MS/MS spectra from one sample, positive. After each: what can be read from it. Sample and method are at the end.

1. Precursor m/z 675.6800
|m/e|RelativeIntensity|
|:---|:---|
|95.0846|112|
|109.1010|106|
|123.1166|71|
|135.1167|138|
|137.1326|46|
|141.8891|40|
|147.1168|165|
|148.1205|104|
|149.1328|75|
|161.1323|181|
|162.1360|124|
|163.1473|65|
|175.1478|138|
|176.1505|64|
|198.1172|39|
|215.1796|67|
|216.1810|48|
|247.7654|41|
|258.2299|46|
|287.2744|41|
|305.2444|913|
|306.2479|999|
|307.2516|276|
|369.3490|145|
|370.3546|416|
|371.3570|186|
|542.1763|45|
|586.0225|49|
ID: Fragments with one fitting formula: 163.1473 C12H19+, 161.1323 C12H17+, 149.1328 C11H17+, 147.1168 C11H15+, 135.1167 C10H15+, 123.1166 C9H15+, 109.1010 C8H13+, 95.0846 C7H11+. No confident formula. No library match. Retention time: 29.3 min.

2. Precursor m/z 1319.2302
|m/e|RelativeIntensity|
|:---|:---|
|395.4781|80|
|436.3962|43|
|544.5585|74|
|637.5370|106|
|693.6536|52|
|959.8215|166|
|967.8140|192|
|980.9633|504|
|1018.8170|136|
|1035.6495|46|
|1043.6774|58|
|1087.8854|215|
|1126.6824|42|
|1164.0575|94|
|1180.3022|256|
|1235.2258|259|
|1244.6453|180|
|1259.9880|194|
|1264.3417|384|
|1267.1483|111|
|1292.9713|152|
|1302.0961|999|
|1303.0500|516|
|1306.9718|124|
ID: Best ion formula, uncertain: C90H160NO4+. Another ion of the same compound would help confirm this. Much of the strong signal is not assigned to this ion. Retention time: 29.4 min.

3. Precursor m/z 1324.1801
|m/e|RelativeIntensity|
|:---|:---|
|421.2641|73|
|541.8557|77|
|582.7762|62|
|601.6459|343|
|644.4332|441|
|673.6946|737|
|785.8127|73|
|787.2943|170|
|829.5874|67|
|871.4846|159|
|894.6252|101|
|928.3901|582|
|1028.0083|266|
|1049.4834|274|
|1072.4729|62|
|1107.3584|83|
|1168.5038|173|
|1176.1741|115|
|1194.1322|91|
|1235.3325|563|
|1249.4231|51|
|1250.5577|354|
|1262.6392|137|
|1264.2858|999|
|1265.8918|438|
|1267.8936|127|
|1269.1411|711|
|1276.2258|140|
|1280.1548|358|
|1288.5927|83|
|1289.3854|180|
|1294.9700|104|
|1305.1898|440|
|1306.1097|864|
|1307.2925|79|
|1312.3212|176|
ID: Best ion formula, uncertain: C90H156NaO4+. Another ion of the same compound would help confirm this. Retention time: 29.4 min.

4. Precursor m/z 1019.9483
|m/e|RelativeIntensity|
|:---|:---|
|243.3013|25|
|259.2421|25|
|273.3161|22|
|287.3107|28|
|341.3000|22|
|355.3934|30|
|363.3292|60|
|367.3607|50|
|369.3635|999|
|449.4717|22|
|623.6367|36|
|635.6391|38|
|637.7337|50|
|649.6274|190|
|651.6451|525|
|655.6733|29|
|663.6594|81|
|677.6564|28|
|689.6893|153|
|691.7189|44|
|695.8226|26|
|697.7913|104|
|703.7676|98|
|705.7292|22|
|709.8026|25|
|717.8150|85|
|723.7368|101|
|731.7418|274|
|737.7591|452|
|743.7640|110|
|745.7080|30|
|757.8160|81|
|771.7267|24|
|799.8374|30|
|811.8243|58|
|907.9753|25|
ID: Best ion formula, uncertain: C72H123O2+. This scan alone may not settle the call. Retention time: 29.4 min.

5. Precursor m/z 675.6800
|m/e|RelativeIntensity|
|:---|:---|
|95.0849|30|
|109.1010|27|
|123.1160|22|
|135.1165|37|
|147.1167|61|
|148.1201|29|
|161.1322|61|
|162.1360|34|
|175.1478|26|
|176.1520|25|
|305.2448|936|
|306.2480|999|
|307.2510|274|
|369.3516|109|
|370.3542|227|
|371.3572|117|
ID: Fragments with one fitting formula: 161.1322 C12H17+, 147.1167 C11H15+. No confident formula. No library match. Retention time: 29.5 min.

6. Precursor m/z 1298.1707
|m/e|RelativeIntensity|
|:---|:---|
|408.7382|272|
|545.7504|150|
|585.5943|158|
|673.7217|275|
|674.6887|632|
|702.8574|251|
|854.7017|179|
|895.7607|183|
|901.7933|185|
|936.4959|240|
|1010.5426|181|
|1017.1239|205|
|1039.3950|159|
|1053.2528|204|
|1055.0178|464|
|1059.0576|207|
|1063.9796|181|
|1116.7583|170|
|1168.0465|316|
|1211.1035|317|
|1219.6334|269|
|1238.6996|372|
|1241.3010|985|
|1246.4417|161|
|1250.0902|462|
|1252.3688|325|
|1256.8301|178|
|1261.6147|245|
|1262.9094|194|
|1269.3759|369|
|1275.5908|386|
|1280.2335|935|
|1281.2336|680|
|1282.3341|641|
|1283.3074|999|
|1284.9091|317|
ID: Best ion formula, uncertain: C90H153O4+. Another ion of the same compound would help confirm this. Retention time: 29.5 min.

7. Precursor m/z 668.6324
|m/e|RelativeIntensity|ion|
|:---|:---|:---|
|121.1062|62||
|130.0570|58||
|187.0154|59||
|195.9595|53||
|240.0236|57||
|245.2918|63||
|251.9797|60||
|256.1775|75||
|261.0944|92||
|283.2625|934|C18H35O2+|
|303.8336|69||
|311.2940|999|C20H39O2+|
|330.2252|72||
|337.6954|59||
|410.0468|62||
|453.6786|61||
|573.0927|75||
ID: A weak lead: CE 18:1, C45H78O2, [M+NH4]+. (p = 0.56). Retention time: 29.5 min.

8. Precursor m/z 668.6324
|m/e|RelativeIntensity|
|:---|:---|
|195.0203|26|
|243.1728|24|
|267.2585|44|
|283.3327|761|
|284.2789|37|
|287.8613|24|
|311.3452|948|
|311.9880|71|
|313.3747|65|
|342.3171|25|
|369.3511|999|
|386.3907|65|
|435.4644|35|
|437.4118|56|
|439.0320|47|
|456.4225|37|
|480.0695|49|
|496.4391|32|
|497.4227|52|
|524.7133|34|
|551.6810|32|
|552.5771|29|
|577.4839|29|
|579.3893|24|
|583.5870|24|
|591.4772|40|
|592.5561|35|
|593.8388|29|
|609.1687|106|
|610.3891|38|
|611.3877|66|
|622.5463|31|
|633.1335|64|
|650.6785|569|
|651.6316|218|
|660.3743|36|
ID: Composition C45H82NO2+; not identified further. Much of the strong signal is not assigned to this ion. Retention time: 29.5 min.

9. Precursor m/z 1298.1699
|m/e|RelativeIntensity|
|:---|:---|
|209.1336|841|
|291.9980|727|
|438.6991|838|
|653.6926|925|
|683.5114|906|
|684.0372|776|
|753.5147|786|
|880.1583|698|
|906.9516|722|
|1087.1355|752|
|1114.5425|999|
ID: Best ion formula, uncertain: C90H153O4+. Another ion of the same compound would help confirm this. Retention time: 29.5 min.

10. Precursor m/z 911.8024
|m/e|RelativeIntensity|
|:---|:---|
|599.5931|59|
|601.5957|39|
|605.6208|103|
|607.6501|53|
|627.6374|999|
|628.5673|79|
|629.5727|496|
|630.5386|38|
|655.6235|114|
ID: Best ion formula, uncertain: C59H107O6+. This scan alone may not settle the call. Retention time: 29.6 min.

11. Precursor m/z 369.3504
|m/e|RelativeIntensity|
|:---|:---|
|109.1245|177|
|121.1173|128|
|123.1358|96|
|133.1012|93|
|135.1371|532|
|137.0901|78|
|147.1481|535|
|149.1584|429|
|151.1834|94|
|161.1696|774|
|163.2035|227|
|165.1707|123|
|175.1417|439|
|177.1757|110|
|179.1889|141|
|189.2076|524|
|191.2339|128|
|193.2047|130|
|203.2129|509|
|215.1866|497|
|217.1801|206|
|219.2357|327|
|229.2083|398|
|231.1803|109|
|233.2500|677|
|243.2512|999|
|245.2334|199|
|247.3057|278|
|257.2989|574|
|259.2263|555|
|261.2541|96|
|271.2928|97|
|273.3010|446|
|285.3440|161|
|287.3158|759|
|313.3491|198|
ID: Composition C27H45+; not identified further. This scan alone may not settle the call. Much of the strong signal is not assigned to this ion. Retention time: 29.6 min.

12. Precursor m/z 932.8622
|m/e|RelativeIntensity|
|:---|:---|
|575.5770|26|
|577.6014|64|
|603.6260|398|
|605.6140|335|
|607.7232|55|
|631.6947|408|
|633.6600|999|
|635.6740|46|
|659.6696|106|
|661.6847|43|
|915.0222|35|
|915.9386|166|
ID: Best ion formula, uncertain: C59H114NO6+. Retention time: 29.6 min.

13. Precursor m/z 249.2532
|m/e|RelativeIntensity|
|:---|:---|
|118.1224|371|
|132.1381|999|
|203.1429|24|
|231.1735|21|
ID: Fragments with one fitting formula: 132.1381 C7H18NO+, 118.1224 C6H16NO+. No confident formula. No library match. Retention time: 29.7 min.

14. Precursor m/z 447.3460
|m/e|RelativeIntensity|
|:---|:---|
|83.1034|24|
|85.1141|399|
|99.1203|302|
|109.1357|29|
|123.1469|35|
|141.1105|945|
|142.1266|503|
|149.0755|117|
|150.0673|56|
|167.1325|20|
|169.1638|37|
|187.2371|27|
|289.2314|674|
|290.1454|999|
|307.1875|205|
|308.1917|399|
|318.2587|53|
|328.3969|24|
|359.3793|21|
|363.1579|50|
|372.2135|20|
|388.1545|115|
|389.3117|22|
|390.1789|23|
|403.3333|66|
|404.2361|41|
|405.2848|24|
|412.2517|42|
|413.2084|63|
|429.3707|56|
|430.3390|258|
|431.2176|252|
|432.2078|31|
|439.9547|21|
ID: Best ion formula, uncertain: C28H47O4+. This scan alone may not settle the call. Much of the strong signal is not assigned to this ion. Retention time: 29.7 min.

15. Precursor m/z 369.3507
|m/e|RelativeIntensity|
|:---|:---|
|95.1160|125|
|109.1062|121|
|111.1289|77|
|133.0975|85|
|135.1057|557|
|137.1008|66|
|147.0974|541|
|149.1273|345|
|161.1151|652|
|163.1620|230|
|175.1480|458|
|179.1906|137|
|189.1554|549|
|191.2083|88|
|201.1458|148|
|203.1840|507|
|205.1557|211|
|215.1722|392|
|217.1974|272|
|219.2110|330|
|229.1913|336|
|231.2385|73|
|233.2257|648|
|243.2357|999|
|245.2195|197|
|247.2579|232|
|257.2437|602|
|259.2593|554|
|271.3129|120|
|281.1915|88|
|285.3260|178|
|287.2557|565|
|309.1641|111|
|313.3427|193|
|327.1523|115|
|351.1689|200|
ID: Composition C27H45+; not identified further. This scan alone may not settle the call. Much of the strong signal is not assigned to this ion. Retention time: 29.8 min.

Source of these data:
Organism: Homo sapiens
Instrument: LTQ Velos ETD
Method: LC-MS/MS lipidomics positive mode
Material: blood plasma
Clinical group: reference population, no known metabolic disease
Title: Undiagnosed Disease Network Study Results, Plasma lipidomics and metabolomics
